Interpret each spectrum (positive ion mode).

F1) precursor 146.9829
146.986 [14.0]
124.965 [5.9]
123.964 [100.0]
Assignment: Likely inorganic or metal-containing ion. RT 10.0 min.

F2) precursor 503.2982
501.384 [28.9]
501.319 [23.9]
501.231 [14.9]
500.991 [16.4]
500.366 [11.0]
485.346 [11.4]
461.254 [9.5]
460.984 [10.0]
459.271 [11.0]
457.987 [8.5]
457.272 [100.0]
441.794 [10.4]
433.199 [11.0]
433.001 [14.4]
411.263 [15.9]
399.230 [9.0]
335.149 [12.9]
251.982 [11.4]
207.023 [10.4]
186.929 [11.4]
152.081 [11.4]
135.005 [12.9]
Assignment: Tentative composition C27H44NaO7+. A better scan would help confirm this. RT 10.2 min.

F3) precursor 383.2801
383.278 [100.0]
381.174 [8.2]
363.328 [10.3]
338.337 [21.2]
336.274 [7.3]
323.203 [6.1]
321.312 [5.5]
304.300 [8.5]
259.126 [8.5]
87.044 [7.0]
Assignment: Tentative composition C22H39O5+. A better scan would help confirm this. RT 10.2 min.

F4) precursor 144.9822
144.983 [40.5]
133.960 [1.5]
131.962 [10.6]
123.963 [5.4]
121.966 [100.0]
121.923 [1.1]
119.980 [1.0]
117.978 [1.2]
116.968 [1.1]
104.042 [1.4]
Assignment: Likely inorganic or metal-containing ion. RT 10.3 min.

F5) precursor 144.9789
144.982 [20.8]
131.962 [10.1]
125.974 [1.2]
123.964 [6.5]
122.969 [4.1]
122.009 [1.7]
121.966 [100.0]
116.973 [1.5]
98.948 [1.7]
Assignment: Likely inorganic or metal-containing ion. RT 10.4 min.

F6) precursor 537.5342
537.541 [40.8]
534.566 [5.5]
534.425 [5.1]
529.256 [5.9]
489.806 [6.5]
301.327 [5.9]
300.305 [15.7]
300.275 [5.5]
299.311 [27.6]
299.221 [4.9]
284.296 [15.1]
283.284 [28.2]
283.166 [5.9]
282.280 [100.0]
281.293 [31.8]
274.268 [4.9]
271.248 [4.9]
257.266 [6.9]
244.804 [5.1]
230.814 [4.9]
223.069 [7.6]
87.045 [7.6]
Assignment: Ion C34H69N2O2+, likely [M+H]+ of C34H68N2O2; structure open. A better scan would help confirm this. RT 10.4 min.
Fragment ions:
282.280: C18H36NO+
284.296: C18H38NO+
Structure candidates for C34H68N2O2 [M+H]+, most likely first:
N-[2-(hexadecanoylamino)ethyl]hexadecanamide, CCCCCCCCCCCCCCCC(=O)NCCNC(=O)CCCCCCCCCCCCCCC 0.45
none of these 0.55

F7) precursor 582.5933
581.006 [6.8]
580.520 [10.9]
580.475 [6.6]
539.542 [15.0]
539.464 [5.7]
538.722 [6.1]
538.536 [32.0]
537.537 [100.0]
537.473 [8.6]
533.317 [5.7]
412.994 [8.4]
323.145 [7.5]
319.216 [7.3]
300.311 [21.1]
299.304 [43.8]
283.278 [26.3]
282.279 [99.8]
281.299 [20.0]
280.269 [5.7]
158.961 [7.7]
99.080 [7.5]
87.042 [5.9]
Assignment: Tentatively N-[2-(hexadecanoylamino)ethyl]octadecanamide, CCCCCCCCCCCCCCCCCC(=O)NCCNC(=O)CCCCCCCCCCCCCCC or a related isomer (C36H72N2O2, [M+NH4]+). A better scan would help confirm this. RT 10.5 min.
Fragment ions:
99.080: C6H11O+
282.279: C18H36NO+
299.304: C18H39N2O+
537.537: C34H69N2O2+ (loss of C2H7N)
Structure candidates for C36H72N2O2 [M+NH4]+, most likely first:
N-[2-(hexadecanoylamino)ethyl]octadecanamide, CCCCCCCCCCCCCCCCCC(=O)NCCNC(=O)CCCCCCCCCCCCCCC 0.67
none of these 0.33

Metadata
Source: Homo sapiens
Acquired on: maXis
Study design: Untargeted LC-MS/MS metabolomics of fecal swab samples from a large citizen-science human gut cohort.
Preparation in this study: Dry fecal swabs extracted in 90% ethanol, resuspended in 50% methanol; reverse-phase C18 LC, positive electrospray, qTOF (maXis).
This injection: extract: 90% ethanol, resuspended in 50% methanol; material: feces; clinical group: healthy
Title: AmericanGut3K dataset
Keywords: Fecal
Repository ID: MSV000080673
